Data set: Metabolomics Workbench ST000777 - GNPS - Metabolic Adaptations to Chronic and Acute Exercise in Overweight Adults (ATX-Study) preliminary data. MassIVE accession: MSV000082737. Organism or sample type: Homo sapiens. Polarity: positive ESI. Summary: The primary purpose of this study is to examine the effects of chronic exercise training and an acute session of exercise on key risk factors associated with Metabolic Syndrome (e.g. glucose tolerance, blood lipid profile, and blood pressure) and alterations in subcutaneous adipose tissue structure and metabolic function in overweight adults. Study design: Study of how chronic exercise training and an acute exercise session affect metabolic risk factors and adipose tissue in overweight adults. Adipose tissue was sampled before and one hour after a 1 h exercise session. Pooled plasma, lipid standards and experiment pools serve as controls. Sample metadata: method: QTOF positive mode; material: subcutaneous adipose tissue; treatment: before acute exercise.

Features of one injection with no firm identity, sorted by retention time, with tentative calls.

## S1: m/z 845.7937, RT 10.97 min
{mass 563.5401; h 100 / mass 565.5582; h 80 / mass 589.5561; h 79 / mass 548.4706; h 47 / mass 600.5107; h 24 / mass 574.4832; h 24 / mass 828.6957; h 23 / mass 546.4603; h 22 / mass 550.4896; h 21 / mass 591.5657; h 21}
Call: Best ion formula, uncertain: C55H105O5+.
Peaks:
- 589.5561 = C39H73O3+
- 565.5582 = C37H73O3+
- 563.5401 = C37H71O3+

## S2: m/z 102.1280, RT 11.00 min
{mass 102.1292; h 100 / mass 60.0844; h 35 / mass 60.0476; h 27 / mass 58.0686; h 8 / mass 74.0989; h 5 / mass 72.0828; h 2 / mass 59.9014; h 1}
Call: Best ion formula, uncertain: C6H16N+. Possibly formed in the source.

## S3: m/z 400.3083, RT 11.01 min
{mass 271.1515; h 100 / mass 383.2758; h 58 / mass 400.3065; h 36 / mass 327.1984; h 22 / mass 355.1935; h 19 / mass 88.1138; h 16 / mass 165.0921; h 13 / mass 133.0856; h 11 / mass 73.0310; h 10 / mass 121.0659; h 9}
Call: Best ion formula, uncertain: C22H42NO5+. A better scan would help confirm this.

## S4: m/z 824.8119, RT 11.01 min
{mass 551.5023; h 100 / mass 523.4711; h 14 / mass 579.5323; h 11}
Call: Best ion formula, uncertain: C52H106NO5+. Some main peaks are unassigned, so the spectrum may be mixed.

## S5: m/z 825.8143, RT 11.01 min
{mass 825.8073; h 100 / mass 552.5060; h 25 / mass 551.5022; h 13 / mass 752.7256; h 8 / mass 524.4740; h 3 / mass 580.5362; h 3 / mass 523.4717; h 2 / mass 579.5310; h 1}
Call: Best ion formula, uncertain: C52H106NO5+. The selected precursor is its M+1 isotope peak.

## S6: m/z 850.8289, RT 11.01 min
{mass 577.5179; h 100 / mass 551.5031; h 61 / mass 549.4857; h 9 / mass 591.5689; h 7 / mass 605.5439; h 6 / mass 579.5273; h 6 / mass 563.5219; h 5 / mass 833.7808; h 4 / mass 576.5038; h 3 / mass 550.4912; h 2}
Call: Best ion formula, uncertain: C54H108NO5+.

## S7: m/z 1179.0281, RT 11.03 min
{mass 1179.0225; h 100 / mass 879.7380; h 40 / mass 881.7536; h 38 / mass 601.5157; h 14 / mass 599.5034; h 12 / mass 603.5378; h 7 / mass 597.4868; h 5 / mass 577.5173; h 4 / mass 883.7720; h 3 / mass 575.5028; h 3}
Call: Best ion formula, uncertain: C75H136NO8+.
Peaks:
- 1179.0225 = precursor
- 883.7720 = C57H103O6+
- 881.7536 = C57H101O6+
- 879.7380 = C57H99O6+
Structure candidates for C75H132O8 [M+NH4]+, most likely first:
- CCC=CCC=CCC=CCCCCCCCC(=O)OC(COC(=O)CCCCCCCC=CCC=CCCCCC)COC(=O)CCCCCC(CCCCCCCCCCC)OC(=O)CCCCCCCC=CCCCCCCCC (in silico), p=0.11
- none of these, p=0.89

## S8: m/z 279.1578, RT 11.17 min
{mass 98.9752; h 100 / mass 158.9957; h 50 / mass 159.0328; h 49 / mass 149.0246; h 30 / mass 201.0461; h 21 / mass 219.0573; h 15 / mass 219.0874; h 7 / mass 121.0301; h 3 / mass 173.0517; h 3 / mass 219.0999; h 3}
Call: Likely calcium adduct ion: CaC10H27N2O4+.

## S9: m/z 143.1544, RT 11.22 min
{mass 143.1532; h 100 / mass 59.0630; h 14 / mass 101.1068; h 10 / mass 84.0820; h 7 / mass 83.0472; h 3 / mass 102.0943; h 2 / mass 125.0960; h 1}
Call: Likely formula C8H18N2 ([M+H]+, ion C8H19N2+).

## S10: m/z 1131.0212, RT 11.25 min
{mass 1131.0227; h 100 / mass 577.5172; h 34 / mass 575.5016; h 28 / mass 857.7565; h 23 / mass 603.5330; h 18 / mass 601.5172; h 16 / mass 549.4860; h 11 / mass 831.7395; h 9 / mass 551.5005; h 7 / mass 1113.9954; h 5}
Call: Likely formula C71H132O8 ([M+NH4]+, ion C71H136NO8+).

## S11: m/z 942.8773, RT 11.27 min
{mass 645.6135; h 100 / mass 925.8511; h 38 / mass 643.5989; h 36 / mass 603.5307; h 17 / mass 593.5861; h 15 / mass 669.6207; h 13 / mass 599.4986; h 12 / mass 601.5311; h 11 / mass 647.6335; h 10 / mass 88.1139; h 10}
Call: Best ion formula, uncertain: C61H116NO5+.
Peaks:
- 669.6207 = C45H81O3+
- 647.6335 = C43H83O3+
- 645.6135 = C43H81O3+
- 643.5989 = C43H79O3+
- 603.5307 = C39H71O4+
- 593.5861 = C39H77O3+

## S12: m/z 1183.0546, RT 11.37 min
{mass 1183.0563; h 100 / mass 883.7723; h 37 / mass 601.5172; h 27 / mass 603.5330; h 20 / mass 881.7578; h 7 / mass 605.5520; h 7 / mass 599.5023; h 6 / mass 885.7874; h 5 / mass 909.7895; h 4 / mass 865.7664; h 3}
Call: Likely formula C75H136O8 ([M+NH4]+, ion C75H140NO8+).

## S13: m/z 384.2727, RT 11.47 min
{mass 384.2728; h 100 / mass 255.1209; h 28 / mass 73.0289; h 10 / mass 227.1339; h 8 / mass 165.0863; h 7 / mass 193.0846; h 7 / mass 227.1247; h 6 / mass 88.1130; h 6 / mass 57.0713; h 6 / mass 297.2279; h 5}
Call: By mass alone: 88.1130 C5H14N+, 73.0289 C3H5O2+, 57.0713 C4H9+.

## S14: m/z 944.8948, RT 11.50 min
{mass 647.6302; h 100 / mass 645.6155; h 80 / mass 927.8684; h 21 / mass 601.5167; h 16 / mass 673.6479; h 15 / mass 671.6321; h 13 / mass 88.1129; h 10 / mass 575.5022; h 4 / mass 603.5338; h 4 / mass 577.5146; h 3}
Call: Best ion formula, uncertain: C61H118NO5+.
Peaks:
- 927.8684 = C61H115O5+ (loss of NH3)
- 673.6479 = C45H85O3+
- 671.6321 = C45H83O3+
- 647.6302 = C43H83O3+
- 645.6155 = C43H81O3+
- 575.5022 = C37H67O4+

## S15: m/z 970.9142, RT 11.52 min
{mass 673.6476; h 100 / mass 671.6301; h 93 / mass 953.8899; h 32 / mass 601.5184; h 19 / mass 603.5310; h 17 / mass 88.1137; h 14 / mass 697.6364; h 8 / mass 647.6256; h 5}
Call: Best ion formula, uncertain: C63H120NO5+. Another ion of the same compound would help confirm this.
Peaks:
- 953.8899 = C63H117O5+ (loss of NH3)
- 673.6476 = C45H85O3+
- 671.6301 = C45H83O3+
- 603.5310 = C39H71O4+
- 601.5184 = C39H69O4+

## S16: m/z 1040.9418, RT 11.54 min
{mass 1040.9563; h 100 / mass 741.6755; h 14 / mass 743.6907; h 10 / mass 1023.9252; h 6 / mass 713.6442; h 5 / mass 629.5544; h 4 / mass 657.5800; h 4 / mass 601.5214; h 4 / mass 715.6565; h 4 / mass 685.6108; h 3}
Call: Best ion formula, uncertain: C67H124NO6+.

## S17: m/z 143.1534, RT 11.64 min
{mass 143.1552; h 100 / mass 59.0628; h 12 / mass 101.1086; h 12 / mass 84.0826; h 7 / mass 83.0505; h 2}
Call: Likely formula C8H18N2 ([M+H]+, ion C8H19N2+).

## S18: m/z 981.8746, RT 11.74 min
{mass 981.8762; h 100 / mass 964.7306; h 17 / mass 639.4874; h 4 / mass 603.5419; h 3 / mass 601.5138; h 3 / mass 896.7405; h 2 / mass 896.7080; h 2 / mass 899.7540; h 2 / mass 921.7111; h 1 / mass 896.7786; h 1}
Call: Ion formula C62H118NaO6+; adduct and structure open. Another ion of the same compound would help confirm this.

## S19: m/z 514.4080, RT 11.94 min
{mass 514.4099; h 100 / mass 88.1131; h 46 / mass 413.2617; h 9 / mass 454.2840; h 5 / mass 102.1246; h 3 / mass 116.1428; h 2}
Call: By mass alone: 88.1131 C5H14N+. Formula candidates: C29H56NO6+ (score 0.19, explains 54%).

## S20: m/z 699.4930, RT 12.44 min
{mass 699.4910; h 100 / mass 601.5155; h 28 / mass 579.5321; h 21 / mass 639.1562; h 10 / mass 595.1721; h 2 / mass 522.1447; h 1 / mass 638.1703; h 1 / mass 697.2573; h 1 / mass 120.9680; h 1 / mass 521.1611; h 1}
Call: Likely formula C37H73O8P ([M+Na]+, ion C37H73NaO8P+).
Peaks:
- 699.4910 = precursor
- 601.5155 = C37H70NaO4+ (loss of H3PO4)
- 579.5321 = C35H72NaO4+ (loss of C2HO4P)

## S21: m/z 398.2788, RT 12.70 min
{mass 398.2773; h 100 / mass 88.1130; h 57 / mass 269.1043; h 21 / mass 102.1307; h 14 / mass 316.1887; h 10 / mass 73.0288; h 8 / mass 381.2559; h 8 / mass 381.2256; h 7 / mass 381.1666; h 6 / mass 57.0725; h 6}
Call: Best ion formula, uncertain: C24H36N3O2+.
Peaks:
- 398.2773 = precursor
- 381.2559 = C24H33N2O2+ (loss of NH3)
- 88.1130 = C5H14N+
- 73.0288 = C3H5O2+

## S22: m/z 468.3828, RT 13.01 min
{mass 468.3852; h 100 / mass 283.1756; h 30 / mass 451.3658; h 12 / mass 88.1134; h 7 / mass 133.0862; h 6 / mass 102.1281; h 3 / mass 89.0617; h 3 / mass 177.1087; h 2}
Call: By mass alone: 102.1281 C6H16N+, 88.1134 C5H14N+.

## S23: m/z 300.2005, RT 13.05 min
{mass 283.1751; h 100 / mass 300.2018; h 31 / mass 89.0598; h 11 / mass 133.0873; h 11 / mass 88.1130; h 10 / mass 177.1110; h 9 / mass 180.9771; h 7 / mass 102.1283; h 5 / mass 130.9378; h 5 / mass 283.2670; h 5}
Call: Likely Hexaethylene glycol, OCCOCCOCCOCCOCCOCCO or a close isomer (C12H26O7, [M+NH4]+).
Peaks:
- 300.2018 = precursor
- 283.1751 = C12H27O7+ (loss of NH3)
- 133.0873 = C6H13O3+ (loss of C6H17NO4)
- 89.0598 = C4H9O2+
Structure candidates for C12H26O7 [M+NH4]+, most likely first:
- Hexaethylene glycol, OCCOCCOCCOCCOCCOCCO, p=0.46
- none of these, p=0.54

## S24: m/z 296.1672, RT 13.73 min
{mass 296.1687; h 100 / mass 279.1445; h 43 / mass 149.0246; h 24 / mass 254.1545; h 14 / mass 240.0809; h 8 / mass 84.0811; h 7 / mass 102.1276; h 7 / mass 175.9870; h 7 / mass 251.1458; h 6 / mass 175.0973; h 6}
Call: Mass differences fit CH3NO to 251.1458. By mass alone: 102.1276 C6H16N+, 84.0811 C5H10N+. Often a marker: 84.0811 (lysine or pipecolate immonium); isomers are possible.

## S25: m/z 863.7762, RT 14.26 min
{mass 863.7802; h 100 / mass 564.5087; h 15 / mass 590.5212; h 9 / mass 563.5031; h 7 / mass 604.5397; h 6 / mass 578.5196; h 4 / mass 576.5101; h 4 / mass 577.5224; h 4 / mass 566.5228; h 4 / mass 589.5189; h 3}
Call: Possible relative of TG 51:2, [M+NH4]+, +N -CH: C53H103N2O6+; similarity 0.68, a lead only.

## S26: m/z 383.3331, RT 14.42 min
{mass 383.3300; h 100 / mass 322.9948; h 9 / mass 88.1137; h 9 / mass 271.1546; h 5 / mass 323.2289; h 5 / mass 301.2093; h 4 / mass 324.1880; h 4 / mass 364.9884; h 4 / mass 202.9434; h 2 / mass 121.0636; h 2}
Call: No confident match or formula.

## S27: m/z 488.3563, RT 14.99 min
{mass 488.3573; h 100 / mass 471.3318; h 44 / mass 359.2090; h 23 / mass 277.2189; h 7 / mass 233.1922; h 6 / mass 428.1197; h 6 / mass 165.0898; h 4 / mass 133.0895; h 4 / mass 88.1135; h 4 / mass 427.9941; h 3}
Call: Tentatively CC(C)(C)CC(C)(C)c1ccc(OCCOCCOCCOCCOCCOCCO)cc1 or a related isomer (C26H46O7, [M+NH4]+). Likely class: Benzene and substituted derivatives.
Peaks:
- 488.3573 = precursor
- 471.3318 = C26H47O7+ (loss of NH3)
- 359.2090 = C18H31O7+ (loss of C8H19N)
- 233.1922 = C16H25O+
Structure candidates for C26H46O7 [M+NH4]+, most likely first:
- CC(C)(C)CC(C)(C)c1ccc(OCCOCCOCCOCCOCCOCCO)cc1, p=0.45
- none of these, p=0.55

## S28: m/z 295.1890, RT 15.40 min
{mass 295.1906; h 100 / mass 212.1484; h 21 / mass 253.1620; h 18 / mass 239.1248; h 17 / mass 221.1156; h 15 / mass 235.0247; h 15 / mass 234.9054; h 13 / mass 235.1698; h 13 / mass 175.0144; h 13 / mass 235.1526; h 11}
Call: Mass differences fit C2H4O2 to 235.1698.

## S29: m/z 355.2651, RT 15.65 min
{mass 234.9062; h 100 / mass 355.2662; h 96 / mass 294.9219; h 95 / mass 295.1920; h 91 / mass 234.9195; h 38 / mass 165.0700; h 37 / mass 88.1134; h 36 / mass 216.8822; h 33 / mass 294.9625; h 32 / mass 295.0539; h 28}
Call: By mass alone: 88.1134 C5H14N+.

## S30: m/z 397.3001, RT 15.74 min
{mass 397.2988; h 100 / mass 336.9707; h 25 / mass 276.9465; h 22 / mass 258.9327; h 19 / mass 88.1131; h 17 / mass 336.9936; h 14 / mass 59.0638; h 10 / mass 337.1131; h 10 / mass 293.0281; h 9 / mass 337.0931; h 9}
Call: By mass alone: 88.1131 C5H14N+.

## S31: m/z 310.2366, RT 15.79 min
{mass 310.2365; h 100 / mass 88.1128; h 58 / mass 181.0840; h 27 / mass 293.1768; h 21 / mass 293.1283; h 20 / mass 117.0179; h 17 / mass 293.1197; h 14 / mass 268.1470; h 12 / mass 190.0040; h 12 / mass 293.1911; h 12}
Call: Best ion formula, uncertain: C18H32NO3+.

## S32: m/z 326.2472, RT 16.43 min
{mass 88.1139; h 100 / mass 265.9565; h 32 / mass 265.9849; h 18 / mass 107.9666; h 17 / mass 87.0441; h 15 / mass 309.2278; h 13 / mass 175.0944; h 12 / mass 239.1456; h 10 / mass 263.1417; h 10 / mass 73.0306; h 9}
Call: By mass alone: 87.0441 C4H7O2+.

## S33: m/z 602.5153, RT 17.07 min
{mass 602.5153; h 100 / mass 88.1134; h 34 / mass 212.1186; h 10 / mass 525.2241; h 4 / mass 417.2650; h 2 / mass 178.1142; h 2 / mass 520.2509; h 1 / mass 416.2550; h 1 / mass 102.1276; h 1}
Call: By mass alone: 88.1134 C5H14N+. Formula candidates: C38H68NO4+ (score 0.19, explains 61%).

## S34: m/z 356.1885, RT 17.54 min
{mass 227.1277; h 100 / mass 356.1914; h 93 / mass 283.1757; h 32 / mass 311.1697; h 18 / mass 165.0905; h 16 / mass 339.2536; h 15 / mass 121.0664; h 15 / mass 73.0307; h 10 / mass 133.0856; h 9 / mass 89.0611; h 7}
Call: Mass differences fit CH3NO to 311.1697. By mass alone: 89.0611 C4H9O2+. Formula candidates: C14H30NO9+ (score 0.14, explains 57%).
